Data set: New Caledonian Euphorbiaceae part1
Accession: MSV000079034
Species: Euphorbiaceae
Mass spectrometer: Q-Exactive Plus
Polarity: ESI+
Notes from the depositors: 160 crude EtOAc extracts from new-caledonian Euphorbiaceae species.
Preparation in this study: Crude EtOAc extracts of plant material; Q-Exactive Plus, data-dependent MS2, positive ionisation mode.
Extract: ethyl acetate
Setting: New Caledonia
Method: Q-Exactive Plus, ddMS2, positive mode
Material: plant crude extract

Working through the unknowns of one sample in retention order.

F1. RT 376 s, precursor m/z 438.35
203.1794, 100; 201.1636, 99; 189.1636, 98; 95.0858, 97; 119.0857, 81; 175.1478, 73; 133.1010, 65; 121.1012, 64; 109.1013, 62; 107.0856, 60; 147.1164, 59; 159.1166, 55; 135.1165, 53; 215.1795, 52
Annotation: By mass alone: 147.1164 C11H15+, 135.1165 C10H15+, 119.0857 C9H11+, 109.1013 C8H13+, 107.0856 C8H11+, 95.0858 C7H11+. No confident formula. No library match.

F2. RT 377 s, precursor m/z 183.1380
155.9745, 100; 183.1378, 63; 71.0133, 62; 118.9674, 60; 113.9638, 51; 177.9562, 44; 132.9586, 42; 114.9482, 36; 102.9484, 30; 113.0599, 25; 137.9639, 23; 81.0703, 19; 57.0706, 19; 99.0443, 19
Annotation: By mass alone: 113.0599 C6H9O2+, 99.0443 C5H7O2+, 81.0703 C6H9+, 71.0133 C3H3O2+. No confident formula. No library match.

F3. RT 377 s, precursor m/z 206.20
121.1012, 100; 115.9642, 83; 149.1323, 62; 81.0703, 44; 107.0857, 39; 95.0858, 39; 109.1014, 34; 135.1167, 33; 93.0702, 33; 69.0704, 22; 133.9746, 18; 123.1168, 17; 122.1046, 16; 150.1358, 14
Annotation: No confident formula. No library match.

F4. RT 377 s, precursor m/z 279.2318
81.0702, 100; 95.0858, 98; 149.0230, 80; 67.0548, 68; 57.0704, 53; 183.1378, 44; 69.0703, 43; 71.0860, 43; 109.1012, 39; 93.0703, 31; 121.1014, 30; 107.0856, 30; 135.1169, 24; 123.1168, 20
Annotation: By mass alone: 135.1169 C10H15+, 123.1168 C9H15+, 109.1012 C8H13+, 107.0856 C8H11+, 95.0858 C7H11+, 93.0703 C7H9+, 81.0702 C6H9+, 71.0860 C5H11+, 69.0703 C5H9+, 67.0548 C5H7+, 57.0704 C4H9+. No confident formula. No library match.

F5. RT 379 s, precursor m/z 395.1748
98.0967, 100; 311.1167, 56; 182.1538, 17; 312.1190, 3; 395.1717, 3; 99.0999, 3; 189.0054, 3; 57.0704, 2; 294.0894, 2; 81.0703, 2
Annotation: By mass alone: 98.0967 C6H12N+. No confident formula. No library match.

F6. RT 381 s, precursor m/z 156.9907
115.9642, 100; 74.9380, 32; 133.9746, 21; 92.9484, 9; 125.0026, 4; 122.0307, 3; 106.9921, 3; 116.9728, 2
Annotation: Reads as inorganic or metal-containing ion. (p = 0.80)

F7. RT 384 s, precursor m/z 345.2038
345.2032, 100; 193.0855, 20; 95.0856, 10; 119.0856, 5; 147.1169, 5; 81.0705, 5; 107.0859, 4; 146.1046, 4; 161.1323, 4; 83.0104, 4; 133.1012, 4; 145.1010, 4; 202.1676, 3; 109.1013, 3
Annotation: By mass alone: 161.1323 C12H17+, 147.1169 C11H15+, 119.0856 C9H11+, 109.1013 C8H13+, 107.0859 C8H11+, 95.0856 C7H11+, 81.0705 C6H9+. No confident formula. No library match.

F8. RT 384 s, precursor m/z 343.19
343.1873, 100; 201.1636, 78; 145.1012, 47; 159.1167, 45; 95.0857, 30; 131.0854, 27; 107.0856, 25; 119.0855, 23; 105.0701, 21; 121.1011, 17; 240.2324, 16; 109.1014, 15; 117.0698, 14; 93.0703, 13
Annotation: By mass alone: 131.0854 C10H11+, 119.0855 C9H11+, 117.0698 C9H9+, 109.1014 C8H13+, 107.0856 C8H11+, 105.0701 C8H9+, 95.0857 C7H11+, 93.0703 C7H9+. No confident formula. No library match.

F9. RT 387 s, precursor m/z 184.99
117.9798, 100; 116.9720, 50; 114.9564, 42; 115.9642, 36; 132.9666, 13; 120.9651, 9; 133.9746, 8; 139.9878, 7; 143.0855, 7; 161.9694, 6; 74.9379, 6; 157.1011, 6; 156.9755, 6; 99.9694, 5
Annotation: Reads as inorganic or metal-containing ion. (p = 0.80)

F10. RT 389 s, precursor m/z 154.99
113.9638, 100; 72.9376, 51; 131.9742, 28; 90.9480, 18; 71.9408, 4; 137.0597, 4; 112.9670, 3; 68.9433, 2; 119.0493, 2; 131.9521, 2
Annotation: Reads as inorganic or metal-containing ion. (p = 0.80)

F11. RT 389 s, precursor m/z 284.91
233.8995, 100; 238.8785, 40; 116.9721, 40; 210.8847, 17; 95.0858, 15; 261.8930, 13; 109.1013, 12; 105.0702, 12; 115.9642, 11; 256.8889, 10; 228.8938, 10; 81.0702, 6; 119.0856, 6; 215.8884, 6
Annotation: Reads as inorganic or metal-containing ion. (p = 0.80)

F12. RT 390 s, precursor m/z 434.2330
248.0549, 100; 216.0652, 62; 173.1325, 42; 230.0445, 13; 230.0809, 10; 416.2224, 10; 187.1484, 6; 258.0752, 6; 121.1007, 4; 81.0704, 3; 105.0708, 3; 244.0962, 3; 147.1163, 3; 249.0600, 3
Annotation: By mass alone: 173.1325 C13H17+. No confident formula. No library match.

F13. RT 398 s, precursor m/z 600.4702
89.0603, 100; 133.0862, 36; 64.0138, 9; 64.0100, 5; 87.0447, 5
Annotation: By mass alone: 89.0603 C4H9O2+. No confident formula. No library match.

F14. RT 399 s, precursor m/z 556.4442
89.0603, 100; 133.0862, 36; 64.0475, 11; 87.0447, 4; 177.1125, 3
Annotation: By mass alone: 89.0603 C4H9O2+. No confident formula. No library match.

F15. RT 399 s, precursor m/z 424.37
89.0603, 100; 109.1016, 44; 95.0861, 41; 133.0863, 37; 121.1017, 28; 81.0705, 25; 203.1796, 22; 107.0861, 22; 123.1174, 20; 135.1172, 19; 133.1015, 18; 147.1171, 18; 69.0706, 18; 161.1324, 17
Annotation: By mass alone: 161.1324 C12H17+, 147.1171 C11H15+, 135.1172 C10H15+, 123.1174 C9H15+, 109.1016 C8H13+, 107.0861 C8H11+, 95.0861 C7H11+, 89.0603 C4H9O2+. No confident formula. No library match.

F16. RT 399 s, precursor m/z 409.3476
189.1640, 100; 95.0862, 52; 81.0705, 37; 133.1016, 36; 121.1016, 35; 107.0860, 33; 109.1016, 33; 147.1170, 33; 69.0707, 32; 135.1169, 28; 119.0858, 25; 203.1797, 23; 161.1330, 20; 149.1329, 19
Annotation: By mass alone: 161.1330 C12H17+, 149.1329 C11H17+, 147.1170 C11H15+, 135.1169 C10H15+, 119.0858 C9H11+, 109.1016 C8H13+, 107.0860 C8H11+, 95.0862 C7H11+, 81.0705 C6H9+. No confident formula. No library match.

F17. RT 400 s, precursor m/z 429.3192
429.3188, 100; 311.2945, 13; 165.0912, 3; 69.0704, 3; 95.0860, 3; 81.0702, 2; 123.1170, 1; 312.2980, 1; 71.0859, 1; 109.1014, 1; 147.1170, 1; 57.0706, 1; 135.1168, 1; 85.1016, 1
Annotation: By mass alone: 147.1170 C11H15+, 135.1168 C10H15+, 123.1170 C9H15+, 109.1014 C8H13+, 95.0860 C7H11+, 85.1016 C6H13+, 81.0702 C6H9+, 71.0859 C5H11+, 69.0704 C5H9+. No confident formula. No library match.

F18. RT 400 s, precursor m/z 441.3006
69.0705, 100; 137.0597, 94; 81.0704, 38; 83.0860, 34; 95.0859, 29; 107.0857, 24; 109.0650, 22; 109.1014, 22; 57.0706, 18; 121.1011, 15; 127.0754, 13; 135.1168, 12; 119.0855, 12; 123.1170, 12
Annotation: By mass alone: 135.1168 C10H15+, 127.0754 C7H11O2+, 123.1170 C9H15+, 119.0855 C9H11+, 109.1014 C8H13+, 109.0650 C7H9O+, 107.0857 C8H11+, 95.0859 C7H11+, 83.0860 C6H11+, 81.0704 C6H9+, 69.0705 C5H9+. No confident formula. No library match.

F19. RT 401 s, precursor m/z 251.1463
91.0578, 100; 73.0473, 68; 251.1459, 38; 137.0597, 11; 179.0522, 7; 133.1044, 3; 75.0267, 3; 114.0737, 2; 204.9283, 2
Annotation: Reads as metal adduct ion. (p = 0.86)

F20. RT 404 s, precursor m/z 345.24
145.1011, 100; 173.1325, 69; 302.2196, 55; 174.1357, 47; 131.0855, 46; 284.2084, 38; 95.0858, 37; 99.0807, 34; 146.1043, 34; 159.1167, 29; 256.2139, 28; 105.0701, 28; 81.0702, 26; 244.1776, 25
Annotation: By mass alone: 131.0855 C10H11+, 105.0701 C8H9+, 99.0807 C6H11O+, 95.0858 C7H11+, 81.0702 C6H9+. No confident formula. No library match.

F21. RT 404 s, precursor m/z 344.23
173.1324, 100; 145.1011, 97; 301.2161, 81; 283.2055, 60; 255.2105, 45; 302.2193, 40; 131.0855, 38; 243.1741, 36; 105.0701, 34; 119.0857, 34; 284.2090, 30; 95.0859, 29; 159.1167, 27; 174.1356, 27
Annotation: The ion is C22H31O3+. The selected precursor is its M+1 isotope peak. (p = 0.97)

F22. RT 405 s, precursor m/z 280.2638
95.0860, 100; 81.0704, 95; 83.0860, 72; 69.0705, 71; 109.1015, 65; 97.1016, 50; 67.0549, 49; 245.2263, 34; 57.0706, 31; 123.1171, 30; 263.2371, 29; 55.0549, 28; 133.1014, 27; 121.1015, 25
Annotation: By mass alone: 123.1171 C9H15+, 109.1015 C8H13+, 97.1016 C7H13+, 95.0860 C7H11+, 83.0860 C6H11+, 81.0704 C6H9+, 69.0705 C5H9+. No confident formula. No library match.

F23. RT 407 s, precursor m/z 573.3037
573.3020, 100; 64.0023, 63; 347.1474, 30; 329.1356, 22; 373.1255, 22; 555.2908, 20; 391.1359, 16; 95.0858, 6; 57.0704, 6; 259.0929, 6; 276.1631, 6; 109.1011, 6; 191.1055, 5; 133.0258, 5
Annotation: By mass alone: 109.1011 C8H13+, 95.0858 C7H11+, 57.0704 C4H9+. No confident formula. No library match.

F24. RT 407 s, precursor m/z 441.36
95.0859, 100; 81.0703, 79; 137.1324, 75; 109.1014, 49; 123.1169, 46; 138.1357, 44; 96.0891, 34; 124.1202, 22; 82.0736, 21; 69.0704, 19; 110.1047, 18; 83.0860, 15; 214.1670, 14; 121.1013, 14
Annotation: By mass alone: 137.1324 C10H17+, 123.1169 C9H15+, 109.1014 C8H13+, 95.0859 C7H11+, 83.0860 C6H11+, 81.0703 C6H9+, 69.0704 C5H9+. No confident formula. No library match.

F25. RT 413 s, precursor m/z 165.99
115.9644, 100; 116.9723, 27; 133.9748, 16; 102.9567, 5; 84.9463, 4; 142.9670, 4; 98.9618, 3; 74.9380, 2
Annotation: Reads as inorganic or metal-containing ion. (p = 0.80)

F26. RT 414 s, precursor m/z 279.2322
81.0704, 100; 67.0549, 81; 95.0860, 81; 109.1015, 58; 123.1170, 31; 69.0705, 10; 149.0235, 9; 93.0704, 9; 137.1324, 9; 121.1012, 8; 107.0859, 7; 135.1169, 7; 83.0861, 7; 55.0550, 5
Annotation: By mass alone: 137.1324 C10H17+, 135.1169 C10H15+, 123.1170 C9H15+, 109.1015 C8H13+, 107.0859 C8H11+, 95.0860 C7H11+, 93.0704 C7H9+, 83.0861 C6H11+, 81.0704 C6H9+, 69.0705 C5H9+. No confident formula. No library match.

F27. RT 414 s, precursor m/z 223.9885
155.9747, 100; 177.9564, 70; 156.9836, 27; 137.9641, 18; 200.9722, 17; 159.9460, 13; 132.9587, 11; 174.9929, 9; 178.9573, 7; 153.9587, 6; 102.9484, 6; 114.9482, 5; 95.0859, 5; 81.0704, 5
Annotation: Reads as inorganic or metal-containing ion. (p = 0.80)

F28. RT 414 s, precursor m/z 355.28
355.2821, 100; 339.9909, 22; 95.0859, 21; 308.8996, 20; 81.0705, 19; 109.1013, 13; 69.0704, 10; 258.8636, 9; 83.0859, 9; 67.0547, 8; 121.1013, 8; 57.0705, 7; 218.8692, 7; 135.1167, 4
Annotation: By mass alone: 135.1167 C10H15+, 109.1013 C8H13+, 95.0859 C7H11+, 83.0859 C6H11+, 81.0705 C6H9+, 69.0704 C5H9+, 67.0547 C5H7+, 57.0705 C4H9+. No confident formula. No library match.

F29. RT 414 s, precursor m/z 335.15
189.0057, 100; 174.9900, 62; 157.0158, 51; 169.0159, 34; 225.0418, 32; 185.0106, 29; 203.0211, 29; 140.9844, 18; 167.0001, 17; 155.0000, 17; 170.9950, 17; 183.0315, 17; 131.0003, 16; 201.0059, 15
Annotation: Reads as nickel adduct ion (NiC16H27N3O+). (p = 0.84)
